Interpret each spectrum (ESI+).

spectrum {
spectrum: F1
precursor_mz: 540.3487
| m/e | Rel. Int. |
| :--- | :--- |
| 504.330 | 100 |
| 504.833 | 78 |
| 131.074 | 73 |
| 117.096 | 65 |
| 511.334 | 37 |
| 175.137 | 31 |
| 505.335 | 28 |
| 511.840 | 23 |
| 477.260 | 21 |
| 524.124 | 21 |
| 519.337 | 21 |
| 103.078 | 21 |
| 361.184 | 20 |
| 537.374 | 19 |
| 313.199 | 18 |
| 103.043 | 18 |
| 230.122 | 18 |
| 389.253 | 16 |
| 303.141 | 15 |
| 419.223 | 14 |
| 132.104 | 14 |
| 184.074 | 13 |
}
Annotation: Mass differences fit 2 H2O to 504.330. RT = 7.1 min

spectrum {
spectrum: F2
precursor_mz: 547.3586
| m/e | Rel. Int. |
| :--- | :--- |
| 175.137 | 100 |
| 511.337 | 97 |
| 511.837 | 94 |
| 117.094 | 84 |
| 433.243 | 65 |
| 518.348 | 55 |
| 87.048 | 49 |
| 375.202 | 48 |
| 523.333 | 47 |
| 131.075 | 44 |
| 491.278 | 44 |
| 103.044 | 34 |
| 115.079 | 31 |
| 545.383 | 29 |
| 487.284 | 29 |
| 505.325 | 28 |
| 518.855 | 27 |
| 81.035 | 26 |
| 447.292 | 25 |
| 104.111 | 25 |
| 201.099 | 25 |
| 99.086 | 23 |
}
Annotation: Mass differences fit 2 H2O to 511.337. RT = 7.4 min

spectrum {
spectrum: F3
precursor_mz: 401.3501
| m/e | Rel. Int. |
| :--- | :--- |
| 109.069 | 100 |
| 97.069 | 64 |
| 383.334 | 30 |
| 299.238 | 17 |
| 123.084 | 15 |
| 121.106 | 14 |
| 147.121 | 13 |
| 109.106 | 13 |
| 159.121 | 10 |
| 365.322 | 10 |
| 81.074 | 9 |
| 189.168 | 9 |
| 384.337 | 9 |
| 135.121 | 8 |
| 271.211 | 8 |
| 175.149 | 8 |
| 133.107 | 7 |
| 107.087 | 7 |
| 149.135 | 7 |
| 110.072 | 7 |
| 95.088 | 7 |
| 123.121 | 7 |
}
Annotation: Unknown. RT = 8.2 min

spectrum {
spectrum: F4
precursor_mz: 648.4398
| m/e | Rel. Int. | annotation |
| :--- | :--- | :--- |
| 612.413 | 100 | C33H58NO9+ (loss of 2 H2O) |
| 645.084 | 97 |  |
| 117.095 | 73 |  |
| 612.916 | 71 |  |
| 645.411 | 67 |  |
| 613.423 | 52 |  |
| 175.136 | 46 |  |
| 644.744 | 38 |  |
| 645.741 | 37 |  |
| 447.295 | 37 |  |
| 389.246 | 29 |  |
| 505.332 | 28 |  |
| 563.377 | 26 | C29H55O10+ (loss of C4H7NO) |
| 403.225 | 25 |  |
| 461.277 | 24 | C23H41O9+ |
| 131.074 | 24 |  |
| 115.079 | 23 |  |
| 133.089 | 21 |  |
| 313.199 | 21 | C24H25+ |
| 89.063 | 21 |  |
| 519.318 | 19 | C26H47O10+ |
| 157.126 | 17 |  |
}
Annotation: Best ion formula, uncertain: C33H62NO11+. The call may need more than this one scan. RT = 8.7 min

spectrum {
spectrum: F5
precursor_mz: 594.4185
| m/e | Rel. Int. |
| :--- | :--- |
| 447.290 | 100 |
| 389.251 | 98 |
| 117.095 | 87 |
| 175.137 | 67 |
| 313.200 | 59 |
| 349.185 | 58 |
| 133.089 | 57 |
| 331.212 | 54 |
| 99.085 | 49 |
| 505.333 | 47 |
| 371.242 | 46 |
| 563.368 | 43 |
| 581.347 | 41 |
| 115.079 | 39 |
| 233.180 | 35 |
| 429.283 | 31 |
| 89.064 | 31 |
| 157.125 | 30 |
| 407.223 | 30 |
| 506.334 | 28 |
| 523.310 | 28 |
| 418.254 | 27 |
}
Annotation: No confident match or formula. RT = 8.9 min

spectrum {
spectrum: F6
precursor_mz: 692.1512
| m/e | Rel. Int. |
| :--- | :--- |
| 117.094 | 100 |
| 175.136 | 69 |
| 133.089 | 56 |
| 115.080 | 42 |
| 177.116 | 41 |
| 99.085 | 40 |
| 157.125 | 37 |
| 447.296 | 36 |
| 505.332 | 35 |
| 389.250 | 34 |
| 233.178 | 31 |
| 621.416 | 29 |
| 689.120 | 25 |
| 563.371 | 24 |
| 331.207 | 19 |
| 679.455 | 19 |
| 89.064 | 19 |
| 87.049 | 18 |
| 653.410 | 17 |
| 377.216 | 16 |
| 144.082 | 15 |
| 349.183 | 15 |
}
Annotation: No confident match or formula. RT = 9.1 min

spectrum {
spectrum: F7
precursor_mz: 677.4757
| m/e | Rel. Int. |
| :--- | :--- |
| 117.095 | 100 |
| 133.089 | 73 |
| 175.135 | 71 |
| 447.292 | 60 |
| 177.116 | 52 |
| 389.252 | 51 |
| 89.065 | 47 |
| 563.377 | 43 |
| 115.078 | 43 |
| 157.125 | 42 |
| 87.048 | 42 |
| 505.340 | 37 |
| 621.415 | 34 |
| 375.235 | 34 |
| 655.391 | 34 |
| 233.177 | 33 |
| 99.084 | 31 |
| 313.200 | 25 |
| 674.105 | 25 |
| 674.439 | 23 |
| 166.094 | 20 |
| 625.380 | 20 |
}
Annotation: Mass differences fit C4H8 to 621.415. RT = 9.2 min

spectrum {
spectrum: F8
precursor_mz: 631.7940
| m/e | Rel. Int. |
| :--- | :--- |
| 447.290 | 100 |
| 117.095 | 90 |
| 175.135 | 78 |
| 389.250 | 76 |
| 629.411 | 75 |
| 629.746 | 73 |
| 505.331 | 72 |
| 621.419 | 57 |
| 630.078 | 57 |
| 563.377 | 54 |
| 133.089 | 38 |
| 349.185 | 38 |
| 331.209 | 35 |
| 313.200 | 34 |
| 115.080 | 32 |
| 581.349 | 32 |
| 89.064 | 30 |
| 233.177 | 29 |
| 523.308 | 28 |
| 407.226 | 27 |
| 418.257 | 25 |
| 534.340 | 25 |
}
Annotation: Unknown. RT = 9.3 min

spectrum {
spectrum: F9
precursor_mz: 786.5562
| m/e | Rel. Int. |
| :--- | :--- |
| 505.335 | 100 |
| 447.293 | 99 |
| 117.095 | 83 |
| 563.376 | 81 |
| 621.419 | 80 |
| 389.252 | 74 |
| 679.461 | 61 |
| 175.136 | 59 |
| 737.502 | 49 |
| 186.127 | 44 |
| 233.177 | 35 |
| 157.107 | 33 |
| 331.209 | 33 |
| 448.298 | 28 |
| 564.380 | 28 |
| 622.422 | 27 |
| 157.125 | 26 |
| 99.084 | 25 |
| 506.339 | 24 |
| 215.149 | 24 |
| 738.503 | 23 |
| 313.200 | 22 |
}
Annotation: Unassigned. RT = 9.6 min

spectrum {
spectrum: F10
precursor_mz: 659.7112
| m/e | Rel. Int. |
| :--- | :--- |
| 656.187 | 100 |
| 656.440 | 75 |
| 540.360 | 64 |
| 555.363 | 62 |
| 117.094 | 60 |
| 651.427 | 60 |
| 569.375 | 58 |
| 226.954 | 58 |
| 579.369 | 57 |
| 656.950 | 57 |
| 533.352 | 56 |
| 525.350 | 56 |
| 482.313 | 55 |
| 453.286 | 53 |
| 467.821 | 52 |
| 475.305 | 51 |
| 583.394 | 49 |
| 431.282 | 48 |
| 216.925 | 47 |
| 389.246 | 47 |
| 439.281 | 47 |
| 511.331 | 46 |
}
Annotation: Likely inorganic or metal-containing ion. A better scan would help confirm this. RT = 12.1 min

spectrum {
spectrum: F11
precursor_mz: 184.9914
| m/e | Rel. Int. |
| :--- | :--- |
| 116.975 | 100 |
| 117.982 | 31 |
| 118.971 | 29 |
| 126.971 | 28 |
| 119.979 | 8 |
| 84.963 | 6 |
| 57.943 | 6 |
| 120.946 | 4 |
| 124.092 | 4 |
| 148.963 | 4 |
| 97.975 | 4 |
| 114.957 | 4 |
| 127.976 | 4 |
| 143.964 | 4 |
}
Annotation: Likely inorganic or metal-containing ion. RT = 12.4 min

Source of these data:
Organism or sample type: Mus musculus
Instrument: impact
Method: LC-MS C18 positive ESI, maXis Impact
Health: healthy
Treatment: uninfected control
Extract: 50% methanol
Infection phase: post
Latitude and longitude as deposited: 32.84 N, 117.26 W
Material: feces
Time: day 14 post-infection
Tags: Chagas, fecal, Trypanosoma cruzi
